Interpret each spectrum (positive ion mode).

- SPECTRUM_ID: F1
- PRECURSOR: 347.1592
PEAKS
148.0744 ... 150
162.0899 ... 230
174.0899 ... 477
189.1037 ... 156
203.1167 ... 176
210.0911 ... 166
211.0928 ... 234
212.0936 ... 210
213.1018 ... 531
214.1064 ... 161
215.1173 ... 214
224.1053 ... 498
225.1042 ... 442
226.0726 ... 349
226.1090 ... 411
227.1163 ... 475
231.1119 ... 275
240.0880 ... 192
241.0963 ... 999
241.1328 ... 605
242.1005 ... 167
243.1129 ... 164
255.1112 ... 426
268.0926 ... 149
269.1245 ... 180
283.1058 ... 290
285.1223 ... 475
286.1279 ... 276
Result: Tentative composition C18H23N2O5+. RT 263 s.
Annotated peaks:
148.0744 C9H10NO+
162.0899 C10H12NO+
174.0899 C11H12NO+
203.1167 C12H15N2O+
210.0911 C14H12NO+
213.1018 C13H13N2O+
215.1173 C13H15N2O+
224.1053 C15H14NO+
227.1163 C14H15N2O+
231.1119 C13H15N2O2+
241.0963 C14H13N2O2+
241.1328 C15H17N2O+
243.1129 C14H15N2O2+
255.1112 C15H15N2O2+ (C3H8O3 lost)
283.1058 C16H15N2O3+ (C2H8O2 lost)
285.1223 C16H17N2O3+ (C2H6O2 lost)

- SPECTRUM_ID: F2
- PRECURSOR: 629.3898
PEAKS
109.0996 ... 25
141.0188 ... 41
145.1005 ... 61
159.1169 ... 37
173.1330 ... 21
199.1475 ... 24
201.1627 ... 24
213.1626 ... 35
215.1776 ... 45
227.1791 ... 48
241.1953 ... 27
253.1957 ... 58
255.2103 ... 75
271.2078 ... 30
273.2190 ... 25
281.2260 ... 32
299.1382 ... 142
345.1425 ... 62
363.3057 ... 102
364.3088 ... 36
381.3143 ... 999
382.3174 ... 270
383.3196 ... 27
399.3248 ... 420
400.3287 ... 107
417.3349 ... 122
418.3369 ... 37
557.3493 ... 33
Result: Ion C33H57O11+, likely [M+H]+ of C33H56O11; structure open. Some main peaks are unassigned, so the spectrum may be mixed. RT 296 s.

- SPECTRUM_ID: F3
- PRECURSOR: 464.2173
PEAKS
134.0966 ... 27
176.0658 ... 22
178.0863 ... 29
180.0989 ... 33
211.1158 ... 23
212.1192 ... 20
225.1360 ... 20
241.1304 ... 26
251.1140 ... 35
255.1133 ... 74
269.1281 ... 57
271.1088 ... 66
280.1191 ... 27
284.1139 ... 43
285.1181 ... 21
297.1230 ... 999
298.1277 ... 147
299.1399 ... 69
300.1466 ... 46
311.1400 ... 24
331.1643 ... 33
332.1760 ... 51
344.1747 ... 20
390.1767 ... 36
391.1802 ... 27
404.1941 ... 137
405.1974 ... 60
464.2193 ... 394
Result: Ion C26H30N3O5+, likely [M+H]+ of C26H29N3O5; structure open. Likely class: Tetrapyrroles and derivatives. RT 258 s.
Annotated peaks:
269.1281 C16H17N2O2+
297.1230 C17H17N2O3+
300.1466 C20H18N3+
332.1760 C21H22N3O+
404.1941 C24H26N3O3+ (C2H4O2 lost)
464.2193 C26H30N3O5+ (precursor)

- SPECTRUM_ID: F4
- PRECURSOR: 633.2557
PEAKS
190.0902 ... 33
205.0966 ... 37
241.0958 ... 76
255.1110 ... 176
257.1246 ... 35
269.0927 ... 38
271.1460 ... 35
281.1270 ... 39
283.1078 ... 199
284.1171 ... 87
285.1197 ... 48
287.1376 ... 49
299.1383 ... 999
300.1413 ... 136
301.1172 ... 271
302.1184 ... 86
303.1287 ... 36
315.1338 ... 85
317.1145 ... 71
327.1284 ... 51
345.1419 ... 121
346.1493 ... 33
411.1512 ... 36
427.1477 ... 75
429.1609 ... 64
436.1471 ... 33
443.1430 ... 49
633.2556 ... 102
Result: Tentative composition C33H37N4O9+. This spectrum alone may not be enough to confirm it. RT 302 s.
Annotated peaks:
241.0958 C14H13N2O2+
255.1110 C15H15N2O2+
284.1171 C19H14N3+
287.1376 C16H19N2O3+
299.1383 C17H19N2O3+
301.1172 C16H17N2O4+
317.1145 C21H17O3+
327.1284 C13H19N4O6+
345.1419 C18H21N2O5+
427.1477 C22H23N2O7+
633.2556 C33H37N4O9+ (precursor)

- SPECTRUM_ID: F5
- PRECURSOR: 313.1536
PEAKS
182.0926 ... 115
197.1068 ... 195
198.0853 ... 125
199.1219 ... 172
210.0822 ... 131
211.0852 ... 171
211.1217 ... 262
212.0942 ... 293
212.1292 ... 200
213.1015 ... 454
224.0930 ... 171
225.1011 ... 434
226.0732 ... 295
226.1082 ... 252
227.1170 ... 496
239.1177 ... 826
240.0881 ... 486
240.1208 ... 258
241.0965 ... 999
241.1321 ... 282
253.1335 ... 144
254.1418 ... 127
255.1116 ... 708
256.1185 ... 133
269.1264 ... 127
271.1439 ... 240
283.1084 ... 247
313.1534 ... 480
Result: Tentative composition C18H21N2O3+. RT 264 s.
Annotated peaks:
197.1068 C13H13N2+
199.1219 C13H15N2+
211.0852 C13H11N2O+
211.1217 C14H15N2+
213.1015 C13H13N2O+
225.1011 C14H13N2O+ (C4H8O2 lost)
227.1170 C14H15N2O+ (C4H6O2 lost)
239.1177 C15H15N2O+ (C3H6O2 lost)
241.0965 C14H13N2O2+ (C4H8O lost)
241.1321 C15H17N2O+ (C3H4O2 lost)
253.1335 C16H17N2O+ (C2H4O2 lost)
255.1116 C15H15N2O2+ (C3H6O lost)
269.1264 C16H17N2O2+ (C2H4O lost)
271.1439 C16H19N2O2+ (C2H2O lost)
283.1084 C16H15N2O3+ (C2H6 lost)
313.1534 C18H21N2O3+ (precursor)

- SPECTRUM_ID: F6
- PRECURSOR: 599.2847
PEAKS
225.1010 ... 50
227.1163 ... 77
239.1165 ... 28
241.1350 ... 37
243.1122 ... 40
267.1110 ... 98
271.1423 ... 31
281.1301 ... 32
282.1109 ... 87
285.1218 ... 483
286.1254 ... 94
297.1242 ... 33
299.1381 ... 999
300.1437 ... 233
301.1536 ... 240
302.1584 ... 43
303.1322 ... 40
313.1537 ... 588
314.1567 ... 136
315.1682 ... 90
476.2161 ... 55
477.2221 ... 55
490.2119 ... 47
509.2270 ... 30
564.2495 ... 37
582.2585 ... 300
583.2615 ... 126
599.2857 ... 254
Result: [M+H]+ of C34H38N4O6; a weak lead is C=CC1=C(C)C(=Cc2[nH]c(Cc3[nH]c(C=C4NC(=O)C(C)=C4C=C)c(C)c3CCC(=O)O)c(CCC(=O)OC)c2C)NC1=O or something close to it. Likely class: Tetrapyrroles and derivatives. RT 306 s.
Annotated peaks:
225.1010 C14H13N2O+
227.1163 C14H15N2O+
243.1122 C14H15N2O2+
267.1110 C16H15N2O2+
282.1109 C17H16NO3+
285.1218 C16H17N2O3+
299.1381 C17H19N2O3+
301.1536 C17H21N2O3+
303.1322 C16H19N2O4+
313.1537 C18H21N2O3+
315.1682 C18H23N2O3+
490.2119 C31H28N3O3+
582.2585 C34H36N3O6+ (NH3 lost)
599.2857 C34H39N4O6+ (precursor)
Structure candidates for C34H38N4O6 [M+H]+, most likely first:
C=CC1=C(C)C(=Cc2[nH]c(Cc3[nH]c(C=C4NC(=O)C(C)=C4C=C)c(C)c3CCC(=O)O)c(CCC(=O)OC)c2C)NC1=O (0.10)
C=CC1=C(C)C(=O)NC1=Cc1[nH]c(Cc2[nH]c(C=C3NC(=O)C(C)=C3C=C)c(C)c2CCC(=O)OC)c(CCC(=O)O)c1C (0.04)
something else (0.86)

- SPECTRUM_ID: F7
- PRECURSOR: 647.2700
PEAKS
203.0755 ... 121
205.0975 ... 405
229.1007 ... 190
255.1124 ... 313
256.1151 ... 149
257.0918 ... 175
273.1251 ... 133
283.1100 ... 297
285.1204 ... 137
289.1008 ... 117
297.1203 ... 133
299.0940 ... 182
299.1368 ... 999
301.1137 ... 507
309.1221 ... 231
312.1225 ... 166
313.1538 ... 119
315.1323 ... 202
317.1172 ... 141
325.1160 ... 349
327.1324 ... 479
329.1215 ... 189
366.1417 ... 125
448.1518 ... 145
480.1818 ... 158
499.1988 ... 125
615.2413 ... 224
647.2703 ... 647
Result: Mass differences fit CH4O to 615.2413. RT 264 s.

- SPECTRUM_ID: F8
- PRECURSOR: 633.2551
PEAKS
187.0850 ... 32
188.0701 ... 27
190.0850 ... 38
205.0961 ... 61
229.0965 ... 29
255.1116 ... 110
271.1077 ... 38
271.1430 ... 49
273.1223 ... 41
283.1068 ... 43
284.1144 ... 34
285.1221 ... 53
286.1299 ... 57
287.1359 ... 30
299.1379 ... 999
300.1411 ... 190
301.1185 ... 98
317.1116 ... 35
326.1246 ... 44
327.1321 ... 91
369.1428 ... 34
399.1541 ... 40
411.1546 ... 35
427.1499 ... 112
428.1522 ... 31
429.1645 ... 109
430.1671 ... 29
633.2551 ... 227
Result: Tentative composition C33H37N4O9+. RT 307 s.
Annotated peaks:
205.0961 C11H13N2O2+
255.1116 C15H15N2O2+
271.1430 C16H19N2O2+
273.1223 C15H17N2O3+
283.1068 C16H15N2O3+
285.1221 C16H17N2O3+
299.1379 C17H19N2O3+
327.1321 C18H19N2O4+
633.2551 C33H37N4O9+ (precursor)

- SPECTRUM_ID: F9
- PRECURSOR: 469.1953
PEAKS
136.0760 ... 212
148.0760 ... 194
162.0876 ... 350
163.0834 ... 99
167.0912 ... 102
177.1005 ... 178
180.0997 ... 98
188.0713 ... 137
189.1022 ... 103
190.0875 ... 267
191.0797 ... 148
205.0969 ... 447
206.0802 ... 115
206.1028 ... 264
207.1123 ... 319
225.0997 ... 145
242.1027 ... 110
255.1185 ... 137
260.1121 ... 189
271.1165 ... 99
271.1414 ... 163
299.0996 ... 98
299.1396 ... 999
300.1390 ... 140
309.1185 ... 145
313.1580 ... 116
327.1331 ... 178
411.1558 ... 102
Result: Tentative composition C25H29N2O7+. RT 271 s.
Annotated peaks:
136.0760 C8H10NO+
148.0760 C9H10NO+
167.0912 C6H15O5+
177.1005 C10H13N2O+
180.0997 C10H14NO2+
189.1022 C11H13N2O+
191.0797 C10H11N2O2+
205.0969 C11H13N2O2+
206.0802 C11H12NO3+
206.1028 C8H16NO5+
207.1123 C11H15N2O2+
225.0997 C14H13N2O+
242.1027 C11H16NO5+
255.1185 C8H19N2O7+
260.1121 C11H18NO6+
271.1165 C13H19O6+
271.1414 C16H19N2O2+
299.0996 C16H15N2O4+
300.1390 C21H18NO+
313.1580 C23H21O+
327.1331 C18H19N2O4+
411.1558 C22H23N2O6+ (C3H6O lost)

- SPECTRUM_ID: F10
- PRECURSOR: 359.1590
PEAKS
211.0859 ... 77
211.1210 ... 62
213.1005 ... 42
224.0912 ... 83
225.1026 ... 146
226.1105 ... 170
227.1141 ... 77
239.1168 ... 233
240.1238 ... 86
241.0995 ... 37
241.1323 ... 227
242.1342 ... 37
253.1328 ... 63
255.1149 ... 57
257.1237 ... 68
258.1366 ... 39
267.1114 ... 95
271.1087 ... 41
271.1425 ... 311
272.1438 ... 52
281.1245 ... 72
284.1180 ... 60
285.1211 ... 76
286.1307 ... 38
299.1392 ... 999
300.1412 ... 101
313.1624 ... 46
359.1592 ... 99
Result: Ion C19H23N2O5+, likely [M+H]+ of C19H22N2O5; structure open. RT 289 s.
Annotated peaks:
211.0859 C13H11N2O+
211.1210 C14H15N2+
213.1005 C13H13N2O+
224.0912 C11H14NO4+
225.1026 C14H13N2O+
239.1168 C15H15N2O+
241.1323 C15H17N2O+
253.1328 C16H17N2O+
267.1114 C16H15N2O2+ (C3H8O3 lost)
271.1425 C16H19N2O2+ (C3H4O3 lost)
285.1211 C16H17N2O3+ (C3H6O2 lost)
299.1392 C17H19N2O3+ (C2H4O2 lost)
359.1592 C19H23N2O5+ (precursor)

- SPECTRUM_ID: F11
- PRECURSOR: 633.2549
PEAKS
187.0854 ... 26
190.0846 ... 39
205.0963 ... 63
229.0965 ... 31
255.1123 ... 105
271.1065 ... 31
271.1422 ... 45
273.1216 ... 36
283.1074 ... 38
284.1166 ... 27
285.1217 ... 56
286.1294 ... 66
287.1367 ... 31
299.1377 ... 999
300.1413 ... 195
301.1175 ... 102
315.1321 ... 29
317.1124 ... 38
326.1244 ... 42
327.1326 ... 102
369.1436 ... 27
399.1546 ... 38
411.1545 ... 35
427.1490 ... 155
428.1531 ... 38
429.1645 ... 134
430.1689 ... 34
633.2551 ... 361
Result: Tentative composition C33H37N4O9+. RT 305 s.
Annotated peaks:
205.0963 C11H13N2O2+
255.1123 C15H15N2O2+
271.1422 C16H19N2O2+
285.1217 C16H17N2O3+
299.1377 C17H19N2O3+
301.1175 C16H17N2O4+
327.1326 C18H19N2O4+
633.2551 C33H37N4O9+ (precursor)

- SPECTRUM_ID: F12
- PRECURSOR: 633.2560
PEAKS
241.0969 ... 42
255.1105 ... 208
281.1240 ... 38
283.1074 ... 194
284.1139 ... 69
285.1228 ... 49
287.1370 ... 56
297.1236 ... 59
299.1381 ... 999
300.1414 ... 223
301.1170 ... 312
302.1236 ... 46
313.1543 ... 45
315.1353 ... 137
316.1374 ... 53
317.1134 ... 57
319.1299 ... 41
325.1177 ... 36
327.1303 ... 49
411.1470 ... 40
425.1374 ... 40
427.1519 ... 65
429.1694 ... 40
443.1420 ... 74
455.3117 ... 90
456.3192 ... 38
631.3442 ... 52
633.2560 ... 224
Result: Tentative composition C33H37N4O9+. This spectrum alone may not be enough to confirm it. RT 303 s.
Annotated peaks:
241.0969 C14H13N2O2+
255.1105 C15H15N2O2+
283.1074 C16H15N2O3+
285.1228 C16H17N2O3+
287.1370 C16H19N2O3+
299.1381 C17H19N2O3+
301.1170 C16H17N2O4+
302.1236 C13H20NO7+
315.1353 C22H19O2+
427.1519 C27H23O5+
443.1420 C22H23N2O8+
633.2560 C33H37N4O9+ (precursor)

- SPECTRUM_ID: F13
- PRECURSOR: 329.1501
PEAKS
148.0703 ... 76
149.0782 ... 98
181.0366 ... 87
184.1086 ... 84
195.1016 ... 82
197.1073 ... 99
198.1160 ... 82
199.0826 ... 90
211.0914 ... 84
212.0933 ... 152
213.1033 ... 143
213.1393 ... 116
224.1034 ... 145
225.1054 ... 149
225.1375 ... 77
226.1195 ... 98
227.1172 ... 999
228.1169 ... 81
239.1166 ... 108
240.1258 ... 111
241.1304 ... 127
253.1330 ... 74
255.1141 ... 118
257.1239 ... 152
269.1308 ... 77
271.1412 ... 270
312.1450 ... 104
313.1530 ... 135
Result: Tentative composition C18H21N2O4+. RT 270 s.
Annotated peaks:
195.1016 C11H15O3+
197.1073 C13H13N2+
213.1393 C14H17N2+
225.1375 C15H17N2+
227.1172 C14H15N2O+
239.1166 C15H15N2O+ (C3H6O3 lost)
253.1330 C16H17N2O+ (C2H4O3 lost)
271.1412 C16H19N2O2+ (C2H2O2 lost)

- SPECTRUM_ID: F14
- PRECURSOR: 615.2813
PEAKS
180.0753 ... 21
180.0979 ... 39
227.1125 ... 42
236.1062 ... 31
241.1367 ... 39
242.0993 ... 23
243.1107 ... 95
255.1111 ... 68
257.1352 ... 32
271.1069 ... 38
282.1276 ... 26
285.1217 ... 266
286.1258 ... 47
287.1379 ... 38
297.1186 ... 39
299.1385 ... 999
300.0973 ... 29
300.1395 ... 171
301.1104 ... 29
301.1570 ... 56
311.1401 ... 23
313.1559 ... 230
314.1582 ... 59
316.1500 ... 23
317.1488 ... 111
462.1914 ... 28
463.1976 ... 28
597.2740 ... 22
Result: Tentative composition C34H39N4O7+. RT 303 s.
Annotated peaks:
243.1107 C14H15N2O2+
255.1111 C15H15N2O2+
285.1217 C16H17N2O3+
299.1385 C17H19N2O3+
301.1570 C22H21O+
313.1559 C23H21O+
317.1488 C17H21N2O4+

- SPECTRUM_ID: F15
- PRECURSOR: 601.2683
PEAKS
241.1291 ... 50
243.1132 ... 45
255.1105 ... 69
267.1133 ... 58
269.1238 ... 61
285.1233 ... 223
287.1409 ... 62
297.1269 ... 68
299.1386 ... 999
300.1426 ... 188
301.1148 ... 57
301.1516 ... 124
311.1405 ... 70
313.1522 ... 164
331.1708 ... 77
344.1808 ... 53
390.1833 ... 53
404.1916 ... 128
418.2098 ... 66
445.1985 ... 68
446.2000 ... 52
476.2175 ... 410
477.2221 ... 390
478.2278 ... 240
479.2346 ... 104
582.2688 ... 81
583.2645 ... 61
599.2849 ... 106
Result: Ion C33H37N4O7+, likely [M+H]+ of C33H36N4O7; structure open. Likely class: Tetrapyrroles and derivatives. A better scan would help confirm this. RT 304 s.
Annotated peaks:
241.1291 C10H17N4O3+
243.1132 C14H15N2O2+
255.1105 C15H15N2O2+
269.1238 C11H17N4O4+
285.1233 C16H17N2O3+
287.1409 C21H19O+
297.1269 C22H17O+
299.1386 C17H19N2O3+
311.1405 C23H19O+
313.1522 C18H21N2O3+
331.1708 C16H27O7+
344.1808 C15H26N3O6+
390.1833 C28H24NO+
418.2098 C25H28N3O3+
478.2278 C27H32N3O5+
479.2346 C31H31N2O3+
Structure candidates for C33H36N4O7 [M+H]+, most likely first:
C=CC1=C(C)C(=Cc2[nH]c(Cc3[nH]c(C=C4NC(=O)C(C)=C4C=C)c(C)c3CCC(=O)O)c(CCC(=O)O)c2C)[NH+]([O-])C1=O (0.04)
C=CC1=C(C)C(=Cc2[nH]c(Cc3[nH]c(C4OC45NC(=O)C(C)=C5C=C)c(C)c3CCC(=O)O)c(CCC(=O)O)c2C)NC1=O (0.03)
C=CC1=C(C)C(=Cc2[nH]c(Cc3[nH]c(C=C4NC(=O)C(C)=C4C4CO4)c(C)c3CCC(=O)O)c(CCC(=O)O)c2C)NC1=O (in silico) (0.03)
something else (0.90)

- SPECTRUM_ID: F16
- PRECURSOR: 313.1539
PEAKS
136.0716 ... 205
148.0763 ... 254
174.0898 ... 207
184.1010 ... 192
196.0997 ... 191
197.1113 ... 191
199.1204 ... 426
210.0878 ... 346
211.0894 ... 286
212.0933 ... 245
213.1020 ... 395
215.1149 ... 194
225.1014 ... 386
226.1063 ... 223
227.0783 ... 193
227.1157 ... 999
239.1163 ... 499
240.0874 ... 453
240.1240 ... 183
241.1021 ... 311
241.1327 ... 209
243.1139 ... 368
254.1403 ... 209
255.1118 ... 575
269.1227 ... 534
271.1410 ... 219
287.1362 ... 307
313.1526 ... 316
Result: Ion C18H21N2O3+, likely [M+H]+ of C18H20N2O3; structure open. RT 272 s.
Annotated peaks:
174.0898 C11H12NO+
199.1204 C13H15N2+
213.1020 C13H13N2O+
215.1149 C13H15N2O+ (C5H6O2 lost)
225.1014 C14H13N2O+ (C4H8O2 lost)
227.1157 C14H15N2O+ (C4H6O2 lost)
239.1163 C15H15N2O+ (C3H6O2 lost)
241.1327 C15H17N2O+ (C3H4O2 lost)
255.1118 C15H15N2O2+ (C3H6O lost)
271.1410 C16H19N2O2+ (C2H2O lost)
287.1362 C16H19N2O3+ (C2H2 lost)
313.1526 C18H21N2O3+ (precursor)

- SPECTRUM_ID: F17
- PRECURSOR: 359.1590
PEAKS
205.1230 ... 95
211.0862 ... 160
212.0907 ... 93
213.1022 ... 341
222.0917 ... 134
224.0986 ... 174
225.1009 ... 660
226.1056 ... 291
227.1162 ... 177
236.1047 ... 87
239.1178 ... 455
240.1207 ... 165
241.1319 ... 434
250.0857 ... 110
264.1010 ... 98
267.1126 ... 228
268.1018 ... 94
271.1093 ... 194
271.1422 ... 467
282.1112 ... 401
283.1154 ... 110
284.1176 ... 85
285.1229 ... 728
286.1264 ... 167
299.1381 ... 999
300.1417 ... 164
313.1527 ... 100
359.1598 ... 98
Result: Ion C19H23N2O5+, likely [M+H]+ of C19H22N2O5; structure open. RT 282 s.
Annotated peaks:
205.1230 C13H17O2+
211.0862 C13H11N2O+
212.0907 C10H14NO4+
213.1022 C13H13N2O+
222.0917 C15H12NO+
225.1009 C14H13N2O+
227.1162 C14H15N2O+
236.1047 C16H14NO+
239.1178 C15H15N2O+
241.1319 C15H17N2O+
250.0857 C16H12NO2+
264.1010 C17H14NO2+ (C2H9NO3 lost)
267.1126 C16H15N2O2+ (C3H8O3 lost)
271.1422 C16H19N2O2+ (C3H4O3 lost)
282.1112 C17H16NO3+ (C2H7NO2 lost)
285.1229 C16H17N2O3+ (C3H6O2 lost)
299.1381 C17H19N2O3+ (C2H4O2 lost)
313.1527 C18H21N2O3+ (CH2O2 lost)
359.1598 C19H23N2O5+ (precursor)

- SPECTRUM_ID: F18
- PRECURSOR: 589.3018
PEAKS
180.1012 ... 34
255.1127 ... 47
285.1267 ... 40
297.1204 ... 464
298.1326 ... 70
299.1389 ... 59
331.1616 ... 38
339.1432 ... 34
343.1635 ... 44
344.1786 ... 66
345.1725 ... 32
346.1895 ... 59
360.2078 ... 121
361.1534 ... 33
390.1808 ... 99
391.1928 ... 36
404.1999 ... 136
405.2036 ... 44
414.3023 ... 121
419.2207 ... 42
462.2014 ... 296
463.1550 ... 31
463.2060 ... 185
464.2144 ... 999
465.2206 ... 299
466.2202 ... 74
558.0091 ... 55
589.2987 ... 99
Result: Ion C33H41N4O6+, likely [M+H]+ of C33H40N4O6; structure open. Likely class: Tetrapyrroles and derivatives. RT 284 s.
Annotated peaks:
255.1127 C15H15N2O2+
298.1326 C20H16N3+
343.1635 C19H23N2O4+
344.1786 C15H26N3O6+
346.1895 C22H24N3O+
360.2078 C23H26N3O+
390.1808 C23H24N3O3+
419.2207 C27H31O4+
463.2060 C28H31O6+
464.2144 C26H30N3O5+
589.2987 C33H41N4O6+ (precursor)
Structure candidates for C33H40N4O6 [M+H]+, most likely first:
CCC1=C(C)C(C=c2[nH]c(=Cc3[nH]c(CC4NC(=O)C(C)=C4CC)c(C)c3CCC(=O)O)c(CCC(=O)O)c2C)=NC1=O (0.47)
something else (0.53)

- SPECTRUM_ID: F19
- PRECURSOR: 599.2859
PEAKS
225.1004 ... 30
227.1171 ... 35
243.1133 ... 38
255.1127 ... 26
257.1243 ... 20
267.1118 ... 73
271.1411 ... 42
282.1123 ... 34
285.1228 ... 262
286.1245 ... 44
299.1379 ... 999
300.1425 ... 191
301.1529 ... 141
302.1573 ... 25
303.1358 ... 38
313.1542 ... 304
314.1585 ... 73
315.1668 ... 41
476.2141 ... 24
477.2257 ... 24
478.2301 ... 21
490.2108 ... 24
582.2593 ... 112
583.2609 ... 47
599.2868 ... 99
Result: [M+H]+ of C34H38N4O6; a weak lead is C=CC1=C(C)C(=Cc2[nH]c(Cc3[nH]c(C=C4NC(=O)C(C)=C4C=C)c(C)c3CCC(=O)O)c(CCC(=O)OC)c2C)NC1=O or something close to it. Likely class: Tetrapyrroles and derivatives. RT 307 s.
Annotated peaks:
267.1118 C16H15N2O2+
271.1411 C16H19N2O2+
285.1228 C16H17N2O3+
299.1379 C17H19N2O3+
301.1529 C17H21N2O3+
313.1542 C18H21N2O3+
582.2593 C34H36N3O6+ (NH3 lost)
599.2868 C34H39N4O6+ (precursor)
Structure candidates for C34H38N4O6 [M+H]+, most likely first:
C=CC1=C(C)C(=Cc2[nH]c(Cc3[nH]c(C=C4NC(=O)C(C)=C4C=C)c(C)c3CCC(=O)O)c(CCC(=O)OC)c2C)NC1=O (0.10)
C=CC1=C(C)C(=O)NC1=Cc1[nH]c(Cc2[nH]c(C=C3NC(=O)C(C)=C3C=C)c(C)c2CCC(=O)OC)c(CCC(=O)O)c1C (0.04)
something else (0.86)

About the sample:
Organism: Homo sapiens
Instrument: maXis
Material: plasma
Project: S aureus infection biomarkers
Keywords: GNPS, Metabolomics, plasma, human
